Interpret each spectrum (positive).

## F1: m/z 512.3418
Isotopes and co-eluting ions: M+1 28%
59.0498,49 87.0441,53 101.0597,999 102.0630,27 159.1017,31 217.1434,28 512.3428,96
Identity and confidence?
Ranked ion formulas (unconfirmed): C24H50NO10+ (score 0.77, explains 93%); C28H50NO5S+ (score 0.12, explains 93%). If right, neutral C24H46O10, [M+NH4]+. If C24H50NO10+: peaks explained: 101.0597 C5H9O2+, 87.0441 C4H7O2+, 59.0498 C3H7O+. Retention time: 13.1 min. Collision energy 30.

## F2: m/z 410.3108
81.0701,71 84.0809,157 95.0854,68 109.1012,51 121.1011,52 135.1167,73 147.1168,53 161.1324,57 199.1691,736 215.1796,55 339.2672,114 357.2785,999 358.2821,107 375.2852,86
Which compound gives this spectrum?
Composition C20H44NO7+; not identified further. A better scan would help confirm this. Some main peaks are unassigned, so the spectrum may be mixed. The spectrum may be mixed. Retention time: 13.1 min. Collision energy 30.

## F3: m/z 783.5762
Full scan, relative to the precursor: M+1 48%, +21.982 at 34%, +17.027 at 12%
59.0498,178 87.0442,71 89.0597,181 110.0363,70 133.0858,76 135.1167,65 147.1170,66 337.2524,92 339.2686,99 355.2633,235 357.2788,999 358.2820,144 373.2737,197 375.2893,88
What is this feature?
Tentatively CC(CCC(=O)O)C1CCC2C3C(O)CC4CC(OC(=O)CCC(C)C5CCC6C7C(O)CC8CC(O)CCC8(C)C7CC(O)C56C)CCC4(C)C3CCC12C or a related isomer (C48H78O8, [M+H]+). A better scan would help confirm this. Confidence 0.51. Retention time: 13.1 min. Collision energy 30.
Peak assignments: 59.0498 C3H7O+ | 87.0442 C4H7O2+ | 135.1167 C10H15+ | 147.1170 C11H15+ | 337.2524 C24H33O+ | 339.2686 C24H35O+ | 355.2633 C24H35O2+ | 357.2788 C24H37O2+ | 373.2737 C24H37O3+ | 375.2893 C24H39O3+
Ranked candidates for C48H78O8 [M+H]+: CC(CCC(=O)O)C1CCC2C3C(O)CC4CC(OC(=O)CCC(C)C5CCC6C7C(O)CC8CC(O)CCC8(C)C7CC(O)C56C)CCC4(C)C3CCC12C, p=0.27 | CC(CCC(=O)OC1CCC2(C)C(C1)CC(O)C1C2CC(O)C2(C)C(C(C)CCC(=O)O)CCC12)C1CCC2C3CCC4CC(O)CCC4(C)C3CC(O)C12C, p=0.07 | CC(CCC(=O)OC1CCC2(C)C(C1)CC(O)C1C2CC(O)C2(C)C(C(C)CCC(=O)O)CCC12)C1CCC2C3C(O)CC4CC(O)CCC4(C)C3CCC12C, p=0.05 | other, p=0.61

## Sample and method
Instrument: Thermo Scientific Q Exactive Plus
